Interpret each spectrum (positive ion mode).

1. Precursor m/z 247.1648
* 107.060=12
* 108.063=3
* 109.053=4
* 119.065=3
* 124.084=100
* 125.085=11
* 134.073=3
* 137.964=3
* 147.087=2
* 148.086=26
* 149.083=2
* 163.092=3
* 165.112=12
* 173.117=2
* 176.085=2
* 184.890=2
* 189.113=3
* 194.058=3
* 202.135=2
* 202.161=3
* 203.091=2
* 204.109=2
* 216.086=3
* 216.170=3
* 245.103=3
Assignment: The ion is C12H19N6+. This scan alone may not settle the call. Much of the strong signal is not assigned to this ion. Elutes at 12.2 min.

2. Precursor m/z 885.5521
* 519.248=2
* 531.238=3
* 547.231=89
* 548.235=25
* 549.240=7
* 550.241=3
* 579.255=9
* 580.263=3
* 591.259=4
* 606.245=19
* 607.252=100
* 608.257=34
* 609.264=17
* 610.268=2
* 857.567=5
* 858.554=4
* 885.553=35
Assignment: C55H73N4O6+; most likely C55H72N4O6 as [M+H]+. No structure assigned. Elutes at 11.5 min.

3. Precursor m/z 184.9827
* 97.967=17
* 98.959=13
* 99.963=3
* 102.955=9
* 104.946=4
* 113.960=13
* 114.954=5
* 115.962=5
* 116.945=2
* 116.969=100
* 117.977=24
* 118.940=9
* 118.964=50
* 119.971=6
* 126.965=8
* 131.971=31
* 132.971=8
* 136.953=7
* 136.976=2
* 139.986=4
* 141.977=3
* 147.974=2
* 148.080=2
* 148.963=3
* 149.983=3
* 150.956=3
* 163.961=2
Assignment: Likely inorganic or metal-containing ion. (p = 0.80). Elutes at 12.4 min.

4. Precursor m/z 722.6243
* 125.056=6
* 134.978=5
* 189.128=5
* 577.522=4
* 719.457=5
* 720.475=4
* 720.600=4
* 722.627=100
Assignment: The ion is C42H85NNaO6+. Another ion of the same compound would help confirm this. Elutes at 11.6 min.

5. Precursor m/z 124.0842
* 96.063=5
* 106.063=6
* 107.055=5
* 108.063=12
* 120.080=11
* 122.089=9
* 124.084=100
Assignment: Tentative composition C4H11N3Na+. Possibly formed in the source. Elutes at 12.2 min.

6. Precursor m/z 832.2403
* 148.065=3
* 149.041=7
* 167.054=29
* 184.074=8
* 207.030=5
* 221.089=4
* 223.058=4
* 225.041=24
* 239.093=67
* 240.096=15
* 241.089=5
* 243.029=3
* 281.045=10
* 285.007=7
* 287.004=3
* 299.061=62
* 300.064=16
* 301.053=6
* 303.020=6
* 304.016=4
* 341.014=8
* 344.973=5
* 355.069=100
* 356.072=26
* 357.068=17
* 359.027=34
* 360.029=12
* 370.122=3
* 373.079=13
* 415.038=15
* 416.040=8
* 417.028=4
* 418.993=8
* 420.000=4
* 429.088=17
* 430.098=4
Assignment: Likely siloxane background ion. (p = 0.95). Elutes at 12.3 min.

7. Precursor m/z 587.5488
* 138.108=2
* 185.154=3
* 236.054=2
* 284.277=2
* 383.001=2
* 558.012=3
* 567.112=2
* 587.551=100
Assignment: The ion is C36H72N2NaO2+. Another ion of the same compound would help confirm this. Elutes at 11.4 min.

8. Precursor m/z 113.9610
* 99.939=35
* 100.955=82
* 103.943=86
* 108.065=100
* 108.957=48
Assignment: Likely inorganic or metal-containing ion. (p = 0.65). Elutes at 12.4 min.

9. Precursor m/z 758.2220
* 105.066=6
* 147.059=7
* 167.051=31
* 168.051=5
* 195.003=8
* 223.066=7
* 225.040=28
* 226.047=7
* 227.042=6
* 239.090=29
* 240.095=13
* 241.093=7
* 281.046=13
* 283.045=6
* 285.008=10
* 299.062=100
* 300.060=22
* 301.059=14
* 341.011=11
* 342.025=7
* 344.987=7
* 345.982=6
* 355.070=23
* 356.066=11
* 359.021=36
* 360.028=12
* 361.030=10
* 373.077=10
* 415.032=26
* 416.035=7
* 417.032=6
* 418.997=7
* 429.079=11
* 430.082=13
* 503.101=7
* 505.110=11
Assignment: Likely siloxane background ion. (p = 0.95). Elutes at 11.7 min.

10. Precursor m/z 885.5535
* 123.077=2
* 149.042=2
* 151.110=3
* 190.125=2
* 257.140=2
* 283.021=3
* 286.991=4
* 473.194=2
* 514.972=2
* 521.270=2
* 531.228=3
* 547.236=56 C33H31N4O4+
* 548.234=25
* 549.236=4
* 550.249=5
* 577.520=3
* 579.268=3
* 579.305=3
* 591.256=4
* 606.244=10
* 607.256=100 C35H35N4O6+
* 608.259=33
* 609.262=8
* 610.263=3
* 623.248=3
* 719.452=2
* 798.533=3
* 857.550=3
* 881.536=3
* 885.548=27 C55H73N4O6+ precursor
Assignment: C55H73N4O6+; most likely C55H72N4O6 as [M+H]+. No structure assigned. (p = 0.87). Elutes at 12.2 min.
Chance of each structure for C55H72N4O6 [M+H]+: C=CC1=C(C)C2=NC1=CC1=NC(=C(CC)C1=CO)C=c1[nH]c3c(c1C)C(=O)C(C(=O)OC)C=3C1=NC(=C2)C(C)C1CCC(=O)OCC=C(C)CCCC(C)CCCC(C)CCCC(C)C (0.30); C=CC1=C(C)C2=NC1=CC1=NC(=CC3=NC4=C(C5=NC(=C2)C(C)C5CCC(=O)OCC=C(C)CCCC(C)CCCC(C)CCCC(C)C)C(O)(C(=O)OC)C(=O)C4=C3C)C(CC)=C1C (0.07); C=CC1=C2C=C3N=C(C=c4[nH]c5c(c4C)C(=O)C(C(=O)OC)C=5C4=NC(=CC(=N2)C1=CO)C(C)C4CCC(=O)OCC=C(C)CCCC(C)CCCC(C)CCCC(C)C)C(CC)=C3C (0.04); none of these (0.59)

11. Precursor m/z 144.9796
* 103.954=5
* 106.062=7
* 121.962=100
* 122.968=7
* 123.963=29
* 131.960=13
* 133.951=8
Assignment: Likely inorganic or metal-containing ion. (p = 0.80). Elutes at 12.2 min.

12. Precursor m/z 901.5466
* 111.113=6
* 324.162=4
* 361.206=5 C15H29N4O6+
* 378.281=5
* 528.212=9 C30H30N3O6+
* 530.222=5
* 536.244=5 C34H34NO5+
* 545.217=37 C33H29N4O4+
* 546.217=7
* 573.219=16
* 574.218=14 C34H30N4O5+•
* 578.049=4
* 589.248=6
* 591.213=7 C35H31N2O7+
* 592.221=5
* 605.155=4
* 605.240=100 C35H33N4O6+
* 606.242=30
* 607.243=13
* 608.247=9
* 612.967=4
* 622.266=19 C37H38N2O7+•
* 623.249=99 C35H35N4O7+
* 624.258=40 C35H36N4O7+•
* 625.258=10
* 631.500=4
* 859.514=4
* 873.550=5 C54H73N4O6+ (CO lost)
Assignment: Tentatively C=Cc1c(C)c2cc3nc(c4c5[nH]c(cc6nc(cc1[nH]2)C(C=O)=C6CC)c(C)c5C(=O)C4(O)C(=O)OC)C(CCC(=O)OCC=C(C)CCCC(C)CCCC(C)CCCC(C)C)C3C or a related isomer (C55H72N4O7, [M+H]+). Likely class: Tetrapyrroles and derivatives. (p = 0.50). Elutes at 11.8 min.
Chance of each structure for C55H72N4O7 [M+H]+: C=Cc1c(C)c2cc3nc(c4c5[nH]c(cc6nc(cc1[nH]2)C(C=O)=C6CC)c(C)c5C(=O)C4(O)C(=O)OC)C(CCC(=O)OCC=C(C)CCCC(C)CCCC(C)CCCC(C)C)C3C (0.50); none of these (0.50)

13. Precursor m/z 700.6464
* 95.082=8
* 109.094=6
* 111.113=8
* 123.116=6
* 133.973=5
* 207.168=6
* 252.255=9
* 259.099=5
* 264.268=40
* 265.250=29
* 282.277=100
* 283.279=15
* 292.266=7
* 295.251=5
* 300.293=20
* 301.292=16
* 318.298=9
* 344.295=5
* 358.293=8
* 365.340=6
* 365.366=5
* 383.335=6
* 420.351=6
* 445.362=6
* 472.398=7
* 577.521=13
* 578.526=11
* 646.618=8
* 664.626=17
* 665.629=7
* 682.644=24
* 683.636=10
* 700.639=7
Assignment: Tentative composition C42H86NO6+. Elutes at 11.5 min.

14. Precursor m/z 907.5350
* 553.220=100 C33H30N4NaO3+
* 554.225=38
* 555.227=6
* 597.209=8 C34H30N4NaO5+
* 598.219=3
* 628.235=3
* 629.237=35
* 630.239=13
* 631.236=3
* 907.533=19 C55H72N4NaO6+ precursor
Assignment: Tentative composition C55H72N4NaO6+. (p = 0.51). Elutes at 11.5 min.
Chance of each structure for C55H72N4O6 [M+Na]+: Pheophytin-b, C=Cc1c(C)c2cc3nc(c4c5[nH]c(cc6nc(cc1[nH]2)C(C=O)=C6CC)c(C)c5C(=O)C4C(=O)OC)C(CCC(=O)OCC=C(C)CCCC(C)CCCC(C)CCCC(C)C)C3C (0.13); none of these (0.87)

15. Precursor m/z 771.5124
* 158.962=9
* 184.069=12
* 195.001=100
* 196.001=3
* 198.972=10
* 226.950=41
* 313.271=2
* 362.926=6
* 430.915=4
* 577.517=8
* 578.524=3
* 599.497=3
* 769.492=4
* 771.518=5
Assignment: Tentative composition C40H77NaO10P+. Elutes at 12.2 min.

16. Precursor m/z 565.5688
* 267.265=4
* 281.291=18
* 282.278=83 C18H36NO+
* 283.284=18
* 292.117=3
* 299.303=15
* 300.306=8
* 309.319=15
* 310.309=100 C20H40NO+
* 311.312=20
* 327.335=18
* 328.332=3
* 563.366=3
Assignment: [M+H]+ of C36H72N2O2; probably N-[2-(hexadecanoylamino)ethyl]octadecanamide, CCCCCCCCCCCCCCCCCC(=O)NCCNC(=O)CCCCCCCCCCCCCCC or a near isomer. Likely class: Fatty Acyls. This scan alone may not settle the call. (p = 0.71). Elutes at 11.5 min.
Chance of each structure for C36H72N2O2 [M+H]+: N-[2-(hexadecanoylamino)ethyl]octadecanamide, CCCCCCCCCCCCCCCCCC(=O)NCCNC(=O)CCCCCCCCCCCCCCC (0.71); none of these (0.29)

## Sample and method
Sample origin: Atta texana
Acquired on: maXis
Study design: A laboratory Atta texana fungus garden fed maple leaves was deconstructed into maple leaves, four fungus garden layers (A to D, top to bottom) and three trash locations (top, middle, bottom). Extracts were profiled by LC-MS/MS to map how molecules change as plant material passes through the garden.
Setting: fungus garden layer B
Method: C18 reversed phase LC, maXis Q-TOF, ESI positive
Extract: dichloromethane-methanol (2:1)
Material: fungus garden
Title: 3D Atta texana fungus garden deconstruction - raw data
